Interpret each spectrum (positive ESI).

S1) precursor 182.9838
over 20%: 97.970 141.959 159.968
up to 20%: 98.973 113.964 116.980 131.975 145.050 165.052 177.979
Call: Likely inorganic or metal-containing ion. (p = 0.80). Retention time: 2.1 min.

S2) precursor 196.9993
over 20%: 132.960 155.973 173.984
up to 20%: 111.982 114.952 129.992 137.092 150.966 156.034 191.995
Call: Likely inorganic or metal-containing ion. A better scan would help confirm this. (p = 0.53). Retention time: 2.1 min.

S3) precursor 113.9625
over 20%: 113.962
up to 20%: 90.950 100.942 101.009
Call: Likely inorganic or metal-containing ion. A better scan would help confirm this. (p = 0.69). Retention time: 2.1 min.

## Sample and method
MS platform: maXis
Run type: blank
Study: CalTech murine model autism study
